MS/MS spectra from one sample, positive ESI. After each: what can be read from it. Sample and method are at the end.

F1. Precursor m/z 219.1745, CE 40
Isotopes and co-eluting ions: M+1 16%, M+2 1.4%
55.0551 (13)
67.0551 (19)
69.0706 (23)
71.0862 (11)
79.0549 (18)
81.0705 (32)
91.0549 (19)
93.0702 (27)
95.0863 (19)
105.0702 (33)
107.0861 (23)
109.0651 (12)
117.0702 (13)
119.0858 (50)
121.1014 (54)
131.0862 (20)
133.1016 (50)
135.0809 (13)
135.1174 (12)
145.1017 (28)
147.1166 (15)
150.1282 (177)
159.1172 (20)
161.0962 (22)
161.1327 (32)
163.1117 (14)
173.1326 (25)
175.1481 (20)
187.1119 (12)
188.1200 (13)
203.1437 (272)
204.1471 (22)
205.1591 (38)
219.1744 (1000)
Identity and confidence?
[M+H-H2O]+ of C15H24O2; best candidate, uncertain: 3,5-Di-tert-butyl-4-hydroxybenzyl alcohol, CC(C)(C)c1cc(CO)cc(C(C)(C)C)c1O. Elutes at 4.0 min.
Ranked candidates for C15H24O2 [M+H-H2O]+: 0.62 3,5-Di-tert-butyl-4-hydroxybenzyl alcohol, CC(C)(C)c1cc(CO)cc(C(C)(C)C)c1O; 0.03 2,6-di-tert-butyl-4-methoxyphenol, COc1cc(C(C)(C)C)c(O)c(C(C)(C)C)c1; 0.35 not listed
Fragment ions: m/z 219.1744 precursor; m/z 205.1591 C14H21O+; m/z 203.1437 C14H19O+; m/z 175.1481 C13H19+; m/z 173.1326 C13H17+; m/z 163.1117 C11H15O+; m/z 161.1327 C12H17+; m/z 161.0962 C11H13O+; m/z 159.1172 C12H15+; m/z 147.1166 C11H15+; m/z 145.1017 C11H13+; m/z 135.1174 C10H15+; m/z 135.0809 C9H11O+; m/z 133.1016 C10H13+; m/z 131.0862 C10H11+; m/z 121.1014 C9H13+; m/z 119.0858 C9H11+; m/z 117.0702 C9H9+; m/z 109.0651 C7H9O+; m/z 107.0861 C8H11+; m/z 105.0702 C8H9+; m/z 95.0863 C7H11+; m/z 93.0702 C7H9+; m/z 91.0549 C7H7+; m/z 81.0705 C6H9+; m/z 79.0549 C6H7+; m/z 71.0862 C5H11+; m/z 69.0706 C5H9+; m/z 67.0551 C5H7+; m/z 55.0551 C4H7+

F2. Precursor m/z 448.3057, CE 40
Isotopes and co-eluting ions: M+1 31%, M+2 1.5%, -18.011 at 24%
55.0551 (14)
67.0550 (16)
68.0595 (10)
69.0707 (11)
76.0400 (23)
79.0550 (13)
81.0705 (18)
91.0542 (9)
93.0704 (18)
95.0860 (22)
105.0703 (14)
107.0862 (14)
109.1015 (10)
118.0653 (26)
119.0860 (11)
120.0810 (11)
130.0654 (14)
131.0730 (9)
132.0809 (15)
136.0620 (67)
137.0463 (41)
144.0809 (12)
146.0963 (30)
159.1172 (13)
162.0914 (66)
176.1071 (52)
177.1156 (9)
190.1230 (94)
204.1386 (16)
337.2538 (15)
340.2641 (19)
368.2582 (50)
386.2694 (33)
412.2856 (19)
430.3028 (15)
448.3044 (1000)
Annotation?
Mass differences fit 2 H2O to 412.2856. Fragments with one fitting formula: 159.1172 C12H15+, 146.0963 C10H12N+, 144.0809 C10H10N+, 137.0463 C5H5N4O+, 132.0809 C9H10N+, 130.0654 C9H8N+, 120.0810 C8H10N+, 119.0860 C9H11+, 118.0653 C8H8N+, 109.1015 C8H13+, 107.0862 C8H11+, 105.0703 C8H9+, 95.0860 C7H11+, 93.0704 C7H9+, 91.0542 C7H7+, 81.0705 C6H9+, 79.0550 C6H7+, 76.0400 C2H6NO2+, 69.0707 C5H9+, 67.0550 C5H7+, 55.0551 C4H7+. Often a marker: 130.0654 (indole methylene); isomers are possible. Elutes at 4.0 min.

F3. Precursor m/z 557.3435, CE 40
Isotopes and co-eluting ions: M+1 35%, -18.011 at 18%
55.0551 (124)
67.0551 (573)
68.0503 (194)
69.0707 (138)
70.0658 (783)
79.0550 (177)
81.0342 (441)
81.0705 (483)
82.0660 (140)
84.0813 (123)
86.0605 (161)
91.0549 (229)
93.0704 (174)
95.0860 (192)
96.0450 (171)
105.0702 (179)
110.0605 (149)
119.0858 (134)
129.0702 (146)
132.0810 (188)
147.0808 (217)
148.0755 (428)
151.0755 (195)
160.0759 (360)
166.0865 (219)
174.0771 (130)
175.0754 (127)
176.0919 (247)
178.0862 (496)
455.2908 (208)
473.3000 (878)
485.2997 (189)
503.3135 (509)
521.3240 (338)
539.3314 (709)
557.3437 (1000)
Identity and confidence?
Ion C28H49N2O9+, likely [M+H]+ of C28H48N2O9; structure open. Elutes at 4.0 min.
Fragment ions: m/z 557.3437 precursor; m/z 521.3240 C28H45N2O7+; m/z 503.3135 C28H43N2O6+; m/z 485.2997 C25H43NO8+•; m/z 473.3000 C24H43NO8+•; m/z 455.2908 C27H39N2O4+; m/z 178.0862 C10H12NO2+; m/z 176.0919 C7H14NO4+; m/z 175.0754 C11H11O2+; m/z 174.0771 C7H12NO4+; m/z 166.0865 C9H12NO2+; m/z 160.0759 C10H10NO+; m/z 151.0755 C9H11O2+; m/z 148.0755 C9H10NO+; m/z 147.0808 C10H11O+; m/z 132.0810 C9H10N+; m/z 129.0702 C10H9+; m/z 119.0858 C9H11+; m/z 110.0605 C6H8NO+; m/z 105.0702 C8H9+; m/z 96.0450 C5H6NO+; m/z 95.0860 C7H11+; m/z 93.0704 C7H9+; m/z 91.0549 C7H7+; m/z 86.0605 C4H8NO+; m/z 84.0813 C5H10N+; m/z 82.0660 C5H8N+; m/z 81.0705 C6H9+; m/z 81.0342 C5H5O+; m/z 79.0550 C6H7+; m/z 70.0658 C4H8N+; m/z 69.0707 C5H9+; m/z 68.0503 C4H6N+; m/z 67.0551 C5H7+; m/z 55.0551 C4H7+

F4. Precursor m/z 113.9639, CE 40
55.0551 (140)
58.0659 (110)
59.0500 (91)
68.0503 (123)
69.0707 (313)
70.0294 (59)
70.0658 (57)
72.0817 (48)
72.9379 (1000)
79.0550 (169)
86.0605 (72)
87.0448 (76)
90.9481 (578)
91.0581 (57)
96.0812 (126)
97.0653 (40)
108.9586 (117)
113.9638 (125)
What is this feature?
Likely iron adduct ion: FeC2H4NO+. The spectrum may be mixed. Elutes at 3.9 min.

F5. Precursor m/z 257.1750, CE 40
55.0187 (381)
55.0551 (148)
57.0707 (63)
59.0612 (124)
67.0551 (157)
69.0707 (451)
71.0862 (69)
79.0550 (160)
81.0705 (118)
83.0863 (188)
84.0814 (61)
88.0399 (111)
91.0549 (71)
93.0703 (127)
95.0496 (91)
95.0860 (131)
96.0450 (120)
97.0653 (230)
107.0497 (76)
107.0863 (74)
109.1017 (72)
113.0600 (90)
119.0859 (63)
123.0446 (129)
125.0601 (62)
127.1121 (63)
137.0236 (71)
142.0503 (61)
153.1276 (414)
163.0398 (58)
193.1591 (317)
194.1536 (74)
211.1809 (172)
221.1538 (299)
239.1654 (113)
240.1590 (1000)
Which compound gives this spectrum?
Best ion formula, uncertain: C14H25O4+. The spectrum may be mixed. Elutes at 3.9 min.
Fragment ions: m/z 239.1654 C14H23O3+; m/z 221.1538 C14H21O2+; m/z 193.1591 C13H21O+; m/z 153.1276 C10H17O+; m/z 127.1121 C8H15O+; m/z 125.0601 C7H9O2+; m/z 123.0446 C7H7O2+; m/z 119.0859 C9H11+; m/z 113.0600 C6H9O2+; m/z 109.1017 C8H13+; m/z 107.0863 C8H11+; m/z 107.0497 C7H7O+; m/z 97.0653 C6H9O+; m/z 95.0860 C7H11+; m/z 95.0496 C6H7O+; m/z 93.0703 C7H9+; m/z 91.0549 C7H7+; m/z 83.0863 C6H11+; m/z 81.0705 C6H9+; m/z 79.0550 C6H7+; m/z 71.0862 C5H11+; m/z 69.0707 C5H9+; m/z 67.0551 C5H7+; m/z 57.0707 C4H9+; m/z 55.0551 C4H7+; m/z 55.0187 C3H3O+

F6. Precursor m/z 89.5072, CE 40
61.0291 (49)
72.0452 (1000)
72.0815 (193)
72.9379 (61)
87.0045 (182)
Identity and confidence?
No confident match or formula. The spectrum may be mixed. Elutes at 4.0 min.

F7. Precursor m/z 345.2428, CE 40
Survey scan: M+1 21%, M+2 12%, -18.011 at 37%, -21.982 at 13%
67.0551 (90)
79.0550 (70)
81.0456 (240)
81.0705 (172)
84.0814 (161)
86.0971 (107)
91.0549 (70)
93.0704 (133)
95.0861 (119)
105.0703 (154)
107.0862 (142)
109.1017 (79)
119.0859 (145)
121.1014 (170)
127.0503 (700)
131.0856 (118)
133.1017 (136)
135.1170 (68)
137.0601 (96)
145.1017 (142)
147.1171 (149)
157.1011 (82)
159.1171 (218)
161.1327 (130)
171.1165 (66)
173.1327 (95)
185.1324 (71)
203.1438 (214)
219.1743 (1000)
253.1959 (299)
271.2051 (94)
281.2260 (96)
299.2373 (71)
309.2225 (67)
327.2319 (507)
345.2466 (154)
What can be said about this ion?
Fragments with one fitting formula: 173.1327 C13H17+, 161.1327 C12H17+, 159.1171 C12H15+, 157.1011 C12H13+, 147.1171 C11H15+, 145.1017 C11H13+, 135.1170 C10H15+, 133.1017 C10H13+, 131.0856 C10H11+, 127.0503 C5H7N2O2+, 121.1014 C9H13+, 119.0859 C9H11+, 109.1017 C8H13+, 107.0862 C8H11+, 105.0703 C8H9+, 95.0861 C7H11+, 93.0704 C7H9+, 91.0549 C7H7+, 86.0971 C5H12N+, 84.0814 C5H10N+, 81.0705 C6H9+, 81.0456 C4H5N2+, 79.0550 C6H7+, 67.0551 C5H7+. Often a marker: 84.0814 (lysine or pipecolate immonium); isomers are possible. Elutes at 4.0 min.

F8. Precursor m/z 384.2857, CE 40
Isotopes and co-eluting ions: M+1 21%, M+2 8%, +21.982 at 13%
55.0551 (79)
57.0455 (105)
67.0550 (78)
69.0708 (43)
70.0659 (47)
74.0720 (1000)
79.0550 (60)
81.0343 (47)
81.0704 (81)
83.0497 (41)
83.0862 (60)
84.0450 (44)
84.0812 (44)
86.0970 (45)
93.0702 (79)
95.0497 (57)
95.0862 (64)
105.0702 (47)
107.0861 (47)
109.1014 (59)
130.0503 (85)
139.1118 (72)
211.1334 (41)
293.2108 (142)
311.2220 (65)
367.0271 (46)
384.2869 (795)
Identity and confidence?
Best ion formula, uncertain: C20H38N3O4+. Elutes at 3.9 min.
Fragment ions: m/z 384.2869 precursor; m/z 311.2220 C18H31O4+; m/z 211.1334 C12H19O3+; m/z 139.1118 C9H15O+; m/z 130.0503 C5H8NO3+; m/z 109.1014 C8H13+; m/z 107.0861 C8H11+; m/z 105.0702 C8H9+; m/z 95.0862 C7H11+; m/z 95.0497 C6H7O+; m/z 93.0702 C7H9+; m/z 86.0970 C5H12N+; m/z 84.0812 C5H10N+; m/z 84.0450 C4H6NO+; m/z 83.0862 C6H11+; m/z 83.0497 C5H7O+; m/z 81.0704 C6H9+; m/z 81.0343 C5H5O+; m/z 79.0550 C6H7+; m/z 70.0659 C4H8N+; m/z 69.0708 C5H9+; m/z 67.0550 C5H7+; m/z 57.0455 C2H5N2+; m/z 55.0551 C4H7+

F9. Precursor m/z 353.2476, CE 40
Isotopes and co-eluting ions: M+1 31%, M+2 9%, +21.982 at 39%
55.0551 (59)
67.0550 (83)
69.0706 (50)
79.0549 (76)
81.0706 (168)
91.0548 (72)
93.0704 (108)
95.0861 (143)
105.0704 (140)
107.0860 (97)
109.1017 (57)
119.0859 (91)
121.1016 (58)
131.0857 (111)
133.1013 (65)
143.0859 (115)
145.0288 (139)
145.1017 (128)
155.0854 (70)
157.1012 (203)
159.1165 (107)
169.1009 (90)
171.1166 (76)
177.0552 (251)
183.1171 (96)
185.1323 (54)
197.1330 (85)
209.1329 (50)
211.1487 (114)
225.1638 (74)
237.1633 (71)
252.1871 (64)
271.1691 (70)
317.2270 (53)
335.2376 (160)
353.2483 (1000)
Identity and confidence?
Composition C24H33O2+; not identified further. Elutes at 3.9 min.
Fragment ions: m/z 353.2483 precursor; m/z 335.2376 C24H31O+; m/z 317.2270 C24H29+; m/z 271.1691 C18H23O2+; m/z 252.1871 C19H24+•; m/z 225.1638 C17H21+; m/z 211.1487 C16H19+; m/z 209.1329 C16H17+; m/z 197.1330 C15H17+; m/z 185.1323 C14H17+; m/z 183.1171 C14H15+; m/z 171.1166 C13H15+; m/z 169.1009 C13H13+; m/z 159.1165 C12H15+; m/z 157.1012 C12H13+; m/z 155.0854 C12H11+; m/z 145.1017 C11H13+; m/z 145.0288 C9H5O2+; m/z 143.0859 C11H11+; m/z 133.1013 C10H13+; m/z 131.0857 C10H11+; m/z 121.1016 C9H13+; m/z 119.0859 C9H11+; m/z 109.1017 C8H13+; m/z 107.0860 C8H11+; m/z 105.0704 C8H9+; m/z 95.0861 C7H11+; m/z 93.0704 C7H9+; m/z 91.0548 C7H7+; m/z 81.0706 C6H9+; m/z 79.0549 C6H7+; m/z 69.0706 C5H9+; m/z 67.0550 C5H7+; m/z 55.0551 C4H7+

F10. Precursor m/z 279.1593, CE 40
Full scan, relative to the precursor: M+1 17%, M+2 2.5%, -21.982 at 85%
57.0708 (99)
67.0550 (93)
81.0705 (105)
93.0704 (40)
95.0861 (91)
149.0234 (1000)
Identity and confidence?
Tentatively Dibutyl phthalate, CCCCOC(=O)c1ccccc1C(=O)OCCCC or a related isomer (C16H22O4, [M+H]+). Elutes at 3.9 min.
Ranked candidates for C16H22O4 [M+H]+: 0.65 Dibutyl phthalate, CCCCOC(=O)c1ccccc1C(=O)OCCCC; 0.08 Diisobutyl phthalate, CC(C)COC(=O)c1ccccc1C(=O)OCC(C)C; 0.27 not listed
Fragment ions: m/z 149.0234 C8H5O3+; m/z 95.0861 C7H11+; m/z 93.0704 C7H9+; m/z 81.0705 C6H9+; m/z 67.0550 C5H7+; m/z 57.0708 C4H9+

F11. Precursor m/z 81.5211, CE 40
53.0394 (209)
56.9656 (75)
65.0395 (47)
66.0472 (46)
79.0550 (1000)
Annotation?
Unknown. The spectrum may be mixed. Elutes at 4.0 min.

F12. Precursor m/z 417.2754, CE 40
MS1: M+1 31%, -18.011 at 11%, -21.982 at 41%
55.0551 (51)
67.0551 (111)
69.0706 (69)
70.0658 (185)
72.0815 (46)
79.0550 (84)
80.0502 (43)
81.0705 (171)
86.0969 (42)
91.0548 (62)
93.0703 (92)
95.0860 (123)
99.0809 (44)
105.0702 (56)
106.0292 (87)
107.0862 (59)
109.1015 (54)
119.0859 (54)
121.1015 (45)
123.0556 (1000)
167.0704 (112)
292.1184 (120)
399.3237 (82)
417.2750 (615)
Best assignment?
Fragments with one fitting formula: 119.0859 C9H11+, 109.1015 C8H13+, 107.0862 C8H11+, 105.0702 C8H9+, 95.0860 C7H11+, 93.0703 C7H9+, 91.0548 C7H7+, 81.0705 C6H9+, 79.0550 C6H7+, 70.0658 C4H8N+, 69.0706 C5H9+, 67.0551 C5H7+, 55.0551 C4H7+. Often a marker: 70.0658 (proline immonium); isomers are possible. Elutes at 3.9 min.

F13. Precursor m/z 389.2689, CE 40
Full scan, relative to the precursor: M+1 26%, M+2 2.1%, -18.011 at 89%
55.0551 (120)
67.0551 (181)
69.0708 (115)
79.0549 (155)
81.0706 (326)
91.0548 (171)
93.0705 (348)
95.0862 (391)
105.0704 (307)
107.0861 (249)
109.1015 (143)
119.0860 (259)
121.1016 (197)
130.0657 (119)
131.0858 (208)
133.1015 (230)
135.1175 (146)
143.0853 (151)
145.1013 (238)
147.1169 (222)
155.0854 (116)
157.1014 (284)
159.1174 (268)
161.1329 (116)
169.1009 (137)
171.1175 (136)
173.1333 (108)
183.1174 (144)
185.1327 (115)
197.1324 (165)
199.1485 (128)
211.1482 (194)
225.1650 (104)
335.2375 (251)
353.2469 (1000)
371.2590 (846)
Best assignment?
Composition C24H37O4+; not identified further. Elutes at 3.9 min.
Fragment ions: m/z 371.2590 C24H35O3+; m/z 335.2375 C24H31O+; m/z 225.1650 C17H21+; m/z 211.1482 C16H19+; m/z 199.1485 C15H19+; m/z 197.1324 C15H17+; m/z 185.1327 C14H17+; m/z 183.1174 C14H15+; m/z 173.1333 C13H17+; m/z 171.1175 C13H15+; m/z 169.1009 C13H13+; m/z 161.1329 C12H17+; m/z 159.1174 C12H15+; m/z 157.1014 C12H13+; m/z 155.0854 C12H11+; m/z 147.1169 C11H15+; m/z 145.1013 C11H13+; m/z 143.0853 C11H11+; m/z 135.1175 C10H15+; m/z 133.1015 C10H13+; m/z 131.0858 C10H11+; m/z 121.1016 C9H13+; m/z 119.0860 C9H11+; m/z 109.1015 C8H13+; m/z 107.0861 C8H11+; m/z 105.0704 C8H9+; m/z 95.0862 C7H11+; m/z 93.0705 C7H9+; m/z 91.0548 C7H7+; m/z 81.0706 C6H9+; m/z 79.0549 C6H7+; m/z 69.0708 C5H9+; m/z 67.0551 C5H7+; m/z 55.0551 C4H7+

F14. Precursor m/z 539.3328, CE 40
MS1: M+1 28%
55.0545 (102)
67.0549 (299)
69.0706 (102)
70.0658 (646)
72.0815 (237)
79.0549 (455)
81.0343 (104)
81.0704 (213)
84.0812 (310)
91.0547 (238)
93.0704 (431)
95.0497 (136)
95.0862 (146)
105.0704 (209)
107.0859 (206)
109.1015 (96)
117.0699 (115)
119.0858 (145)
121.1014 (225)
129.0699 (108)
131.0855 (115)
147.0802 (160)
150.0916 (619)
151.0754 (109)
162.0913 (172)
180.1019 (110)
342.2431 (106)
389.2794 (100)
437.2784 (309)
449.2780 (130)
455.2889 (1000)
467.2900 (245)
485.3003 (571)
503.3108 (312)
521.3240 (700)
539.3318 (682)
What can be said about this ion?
Best ion formula, uncertain: C28H47N2O8+. This ion alone may not settle the call. Elutes at 3.9 min.
Fragment ions: m/z 539.3318 precursor; m/z 521.3240 C28H45N2O7+; m/z 485.3003 C25H43NO8+•; m/z 455.2889 C24H41NO7+•; m/z 449.2780 C25H39NO6+•; m/z 437.2784 C24H39NO6+•; m/z 342.2431 C22H32NO2+; m/z 180.1019 C10H14NO2+; m/z 162.0913 C10H12NO+; m/z 151.0754 C9H11O2+; m/z 150.0916 C9H12NO+; m/z 147.0802 C10H11O+; m/z 131.0855 C10H11+; m/z 129.0699 C10H9+; m/z 121.1014 C9H13+; m/z 119.0858 C9H11+; m/z 117.0699 C9H9+; m/z 109.1015 C8H13+; m/z 107.0859 C8H11+; m/z 105.0704 C8H9+; m/z 95.0862 C7H11+; m/z 95.0497 C6H7O+; m/z 93.0704 C7H9+; m/z 91.0547 C7H7+; m/z 84.0812 C5H10N+; m/z 81.0704 C6H9+; m/z 81.0343 C5H5O+; m/z 79.0549 C6H7+; m/z 72.0815 C4H10N+; m/z 70.0658 C4H8N+; m/z 69.0706 C5H9+; m/z 67.0549 C5H7+; m/z 55.0545 C4H7+

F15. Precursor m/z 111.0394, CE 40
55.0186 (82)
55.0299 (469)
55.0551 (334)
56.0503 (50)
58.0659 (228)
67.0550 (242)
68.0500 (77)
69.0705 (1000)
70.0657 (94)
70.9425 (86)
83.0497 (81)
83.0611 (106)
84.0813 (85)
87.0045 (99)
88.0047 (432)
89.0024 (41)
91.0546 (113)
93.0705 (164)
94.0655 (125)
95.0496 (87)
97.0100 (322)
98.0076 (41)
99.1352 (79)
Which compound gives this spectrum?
Unknown. The spectrum may be mixed. Elutes at 4.0 min.

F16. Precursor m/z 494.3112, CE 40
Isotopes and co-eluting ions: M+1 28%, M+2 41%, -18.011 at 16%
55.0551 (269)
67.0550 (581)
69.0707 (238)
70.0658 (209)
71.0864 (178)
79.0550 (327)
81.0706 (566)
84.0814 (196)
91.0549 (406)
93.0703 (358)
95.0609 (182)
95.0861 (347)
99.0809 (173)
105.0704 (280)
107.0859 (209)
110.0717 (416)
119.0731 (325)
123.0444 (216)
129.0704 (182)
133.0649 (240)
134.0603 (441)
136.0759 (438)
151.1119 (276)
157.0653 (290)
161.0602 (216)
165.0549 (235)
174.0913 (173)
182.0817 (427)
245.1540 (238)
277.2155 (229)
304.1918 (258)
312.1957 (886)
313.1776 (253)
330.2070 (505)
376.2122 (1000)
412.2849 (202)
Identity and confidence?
Best ion formula, uncertain: C27H44NO7+. This spectrum alone may not be enough to confirm it. Elutes at 4.0 min.
Fragment ions: m/z 412.2849 C26H38NO3+; m/z 376.2122 C21H30NO5+; m/z 330.2070 C20H28NO3+; m/z 312.1957 C17H28O5+•; m/z 304.1918 C18H26NO3+; m/z 245.1540 C16H21O2+; m/z 182.0817 C9H12NO3+; m/z 174.0913 C11H12NO+; m/z 165.0549 C9H9O3+; m/z 161.0602 C10H9O2+; m/z 157.0653 C11H9O+; m/z 151.1119 C10H15O+; m/z 136.0759 C8H10NO+; m/z 134.0603 C8H8NO+; m/z 133.0649 C9H9O+; m/z 129.0704 C10H9+; m/z 123.0444 C7H7O2+; m/z 119.0731 C8H9N+•; m/z 107.0859 C8H11+; m/z 105.0704 C8H9+; m/z 99.0809 C6H11O+; m/z 95.0861 C7H11+; m/z 93.0703 C7H9+; m/z 91.0549 C7H7+; m/z 84.0814 C5H10N+; m/z 81.0706 C6H9+; m/z 79.0550 C6H7+; m/z 71.0864 C5H11+; m/z 70.0658 C4H8N+; m/z 69.0707 C5H9+; m/z 67.0550 C5H7+; m/z 55.0551 C4H7+

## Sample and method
Source: Mus musculus
MS platform: ABI Sciex 5600 TripleTOF
Study design: Ovariectomized mice were given irisin or saline, with sham-operated mice as controls, to test effects on bone repair and gut protection. Fecal metabolomics was run on mice.
Run details: material: Feces; treatment: ovariectomy plus saline injection; chromatography: Reversed phase; ACQUITY UPLC BEH C18 (100 x 2.1mm,1.7um); sample source: feces
Study: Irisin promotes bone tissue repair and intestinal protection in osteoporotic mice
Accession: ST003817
